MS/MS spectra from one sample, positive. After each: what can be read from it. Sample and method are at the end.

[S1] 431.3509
strong (>30%): 151.076 [C9H11O2+]
medium (5-30%): 431.353 [C28H47O3+ (precursor)] 165.090
weak (<5%): 413.339 152.081 85.102 123.079 429.324
Likely formula C28H46O3 ([M+H]+, ion C28H47O3+). Class: Prenol lipids. A better scan would help confirm this. RT 558 s.
Structure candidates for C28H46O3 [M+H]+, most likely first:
- Cc1c(O)cc2c(c1C)OC(C)(C(=O)CCC(C)CCCC(C)CCCC(C)C)CC2 (in silico): 0.07
- Cc1c(O)cc2c(c1C)OC(C)(CCCC(C)CCCC(C)CCCC(C)C)CC2=O: 0.04
- none of these: 0.89

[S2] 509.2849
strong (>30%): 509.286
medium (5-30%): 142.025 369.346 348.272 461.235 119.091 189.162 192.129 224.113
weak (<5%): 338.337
Tentative composition C29H42NaO6+. A better scan would help confirm this. RT 577 s.

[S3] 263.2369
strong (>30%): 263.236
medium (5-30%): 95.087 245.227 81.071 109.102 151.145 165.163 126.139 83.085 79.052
The ion is C18H31O+. A better scan would help confirm this. RT 539 s.

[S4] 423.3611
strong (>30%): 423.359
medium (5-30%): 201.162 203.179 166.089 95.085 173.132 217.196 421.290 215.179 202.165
Small ions: 173.132 C13H17+, 95.085 C7H11+. RT 555 s.

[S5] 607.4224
strong (>30%): 165.091 [C10H13O2+] 431.387 [C29H51O2+ (C6H8O6 lost)]
medium (5-30%): 432.400 166.095 216.064 [C9H12O6+•] 297.243 [C18H33O3+] 605.430 279.227 261.217 519.230
Tentative composition C35H59O8+. A better scan would help confirm this. RT 558 s.

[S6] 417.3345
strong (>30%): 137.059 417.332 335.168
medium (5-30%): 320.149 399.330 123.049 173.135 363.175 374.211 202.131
Tentative composition C27H45O3+. A better scan would help confirm this. RT 534 s.

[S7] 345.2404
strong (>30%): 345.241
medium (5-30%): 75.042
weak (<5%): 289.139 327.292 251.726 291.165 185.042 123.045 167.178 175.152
The ion is C20H34NaO3+. Another ion of the same compound would help confirm this. RT 576 s.

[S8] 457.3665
strong (>30%): 191.179 [C14H23+] 203.179 [C15H23+] 439.357 [C30H47O2+ (H2O lost)] 249.185 [C16H25O2+]
medium (5-30%): 189.164 [C14H21+] 440.362 133.103 121.100 [C9H13+] 163.148 [C12H19+] 161.131
[M+H]+ of C30H48O3; a weak lead is Oleanolic acid, CC1(C)CCC2(C(=O)O)CCC3(C)C(=CCC4C5(C)CCC(O)C(C)(C)C5CCC43C)C2C1 or something close to it. Class: Prenol lipids. RT 551 s.
Structure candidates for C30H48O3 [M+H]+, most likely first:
- Oleanolic acid, CC1(C)CCC2(C(=O)O)CCC3(C)C(=CCC4C5(C)CCC(O)C(C)(C)C5CCC43C)C2C1: 0.20
- Ursolic acid, CC1CCC2(C(=O)O)CCC3(C)C(=CCC4C5(C)CCC(O)C(C)(C)C5CCC43C)C2C1C: 0.12
- Katonic acid, CC1(C(=O)O)CCC2(C)CCC3(C)C(=CCC4C5(C)CCC(O)C(C)(C)C5CCC43C)C2C1: 0.07
- Ursolic acid (Malol), CC1CC(C(=O)O)C2CCC3(C)C(=CCC4C5(C)CCC(O)C(C)(C)C5CCC43C)C2C1C: 0.05
- Oleanolic Acid (Caryophyllin), CC1(C)CC(C(=O)O)C2CCC3(C)C(=CCC4C5(C)CCC(O)C(C)(C)C5CCC43C)C2C1: 0.05
- none of these: 0.51

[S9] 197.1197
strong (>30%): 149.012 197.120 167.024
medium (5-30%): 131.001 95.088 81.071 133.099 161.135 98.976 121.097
Small ions: 121.097 C4H13N2O2+. RT 544 s.

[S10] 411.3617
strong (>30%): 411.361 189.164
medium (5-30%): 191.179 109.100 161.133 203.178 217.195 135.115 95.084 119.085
The ion is C29H47O+. A better scan would help confirm this. RT 580 s.

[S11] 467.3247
strong (>30%): 188.070 [C11H10NO2+] 467.326 [C29H43N2O3+ (precursor)] 205.095 465.337
medium (5-30%): 159.092 [C10H11N2+] 146.059 144.084 189.072 421.324 117.056
Tentatively the lipid FA 18:2 amide of tryptophan (C29H42N2O3, [M+H]+). RT 569 s.

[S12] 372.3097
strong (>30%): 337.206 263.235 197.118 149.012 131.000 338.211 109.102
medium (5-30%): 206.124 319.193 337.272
Tentative composition C21H42NO4+. A better scan would help confirm this. RT 547 s.

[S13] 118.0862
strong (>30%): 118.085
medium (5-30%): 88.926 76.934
The ion is C5H12NO2+. A better scan would help confirm this. RT 567 s.

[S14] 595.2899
strong (>30%): 595.290 [C35H39N4O5+ (precursor)]
medium (5-30%): 535.270 [C33H35N4O3+ (C2H4O2 lost)] 447.218 462.238 [C27H32N3O4+ (C8H7NO lost)] 433.196
weak (<5%): 536.275 521.256 [C32H33N4O3+ (C3H6O2 lost)] 520.253 448.217 420.224
Tentative composition C35H39N4O5+. RT 564 s.

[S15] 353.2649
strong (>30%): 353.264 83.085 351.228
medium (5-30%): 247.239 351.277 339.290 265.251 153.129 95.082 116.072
Tentative composition C19H38NaO4+. Another ion of the same compound would help confirm this. RT 585 s.

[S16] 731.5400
strong (>30%): 377.268 374.260 [C27H34O+•]
medium (5-30%): 374.761 551.394 551.896 378.271 552.398 337.201 [C19H29O5+] 379.271 197.122
Tentative composition C42H76NaO8+. A better scan would help confirm this. RT 556 s.

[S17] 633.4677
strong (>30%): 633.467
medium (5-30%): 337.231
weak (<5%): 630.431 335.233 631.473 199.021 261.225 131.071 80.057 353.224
Tentative composition C36H66NaO7+. A better scan would help confirm this. RT 570 s.

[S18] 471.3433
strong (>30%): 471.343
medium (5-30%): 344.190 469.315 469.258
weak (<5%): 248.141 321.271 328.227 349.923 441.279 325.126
No annotation. RT 559 s.

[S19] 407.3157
strong (>30%): 389.303 [C25H41O3+ (H2O lost)] 407.315 [C25H43O4+ (precursor)] 123.044 [C7H7O2+] 390.309 405.295
medium (5-30%): 405.262 151.080 85.102 [C6H13+] 143.144 245.222
Tentative composition C25H43O4+. RT 554 s.

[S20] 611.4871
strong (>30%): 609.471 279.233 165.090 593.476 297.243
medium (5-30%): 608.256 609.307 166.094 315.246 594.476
Tentative composition C36H67O7+. A better scan would help confirm this. RT 561 s.

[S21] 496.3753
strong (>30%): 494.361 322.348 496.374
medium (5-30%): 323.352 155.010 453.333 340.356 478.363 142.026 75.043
The ion is C25H55NO6P+. RT 572 s.

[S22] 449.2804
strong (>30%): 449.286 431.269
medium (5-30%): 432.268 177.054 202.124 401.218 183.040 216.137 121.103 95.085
Neutral losses: H2O to 431.269. Small ions: 95.085 C7H11+. RT 553 s.

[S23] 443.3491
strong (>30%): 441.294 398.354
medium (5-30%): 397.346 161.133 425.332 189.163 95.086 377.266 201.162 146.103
Small ions: 161.133 C12H17+, 95.086 C7H11+. RT 546 s.

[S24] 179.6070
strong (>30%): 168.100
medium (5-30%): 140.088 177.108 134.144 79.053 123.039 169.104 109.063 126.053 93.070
Unassigned. RT 552 s.

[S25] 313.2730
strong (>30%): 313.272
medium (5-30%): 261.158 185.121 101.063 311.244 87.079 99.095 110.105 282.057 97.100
Tentative composition C19H37O3+. A better scan would help confirm this. RT 563 s.

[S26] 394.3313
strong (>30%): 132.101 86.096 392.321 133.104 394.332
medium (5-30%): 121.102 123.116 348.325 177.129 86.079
The ion is C24H44NO3+. RT 591 s.

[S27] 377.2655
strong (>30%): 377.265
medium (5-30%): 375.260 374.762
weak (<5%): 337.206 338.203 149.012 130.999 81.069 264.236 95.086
Tentative composition C21H38NaO4+. Another ion of the same compound would help confirm this. RT 538 s.

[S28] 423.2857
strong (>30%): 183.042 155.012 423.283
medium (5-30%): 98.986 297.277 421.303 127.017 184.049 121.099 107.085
Tentative composition C21H44O6P+. A better scan would help confirm this. RT 591 s.

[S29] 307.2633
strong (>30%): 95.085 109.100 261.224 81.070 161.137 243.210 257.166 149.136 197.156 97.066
Small ions: 81.070 C6H9+. RT 562 s.

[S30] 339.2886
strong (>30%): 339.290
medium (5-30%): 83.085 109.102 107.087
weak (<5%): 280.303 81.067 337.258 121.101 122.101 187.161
The ion is C21H39O3+. RT 577 s.

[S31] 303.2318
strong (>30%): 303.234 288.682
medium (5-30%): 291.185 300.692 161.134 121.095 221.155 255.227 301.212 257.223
No annotation. RT 552 s.

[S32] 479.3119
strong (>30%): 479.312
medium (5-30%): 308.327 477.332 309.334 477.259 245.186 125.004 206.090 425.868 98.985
No annotation. RT 544 s.

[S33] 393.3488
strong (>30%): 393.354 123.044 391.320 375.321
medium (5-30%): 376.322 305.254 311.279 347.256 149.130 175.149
Neutral losses: NH3 to 376.322. RT 584 s.

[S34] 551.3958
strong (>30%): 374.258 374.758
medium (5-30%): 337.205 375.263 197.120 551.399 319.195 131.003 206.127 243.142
Tentative composition C31H56N2O4P+. Another ion of the same compound would help confirm this. RT 547 s.

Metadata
Organism or sample type: Mus musculus
Instrument: maXis
Preparation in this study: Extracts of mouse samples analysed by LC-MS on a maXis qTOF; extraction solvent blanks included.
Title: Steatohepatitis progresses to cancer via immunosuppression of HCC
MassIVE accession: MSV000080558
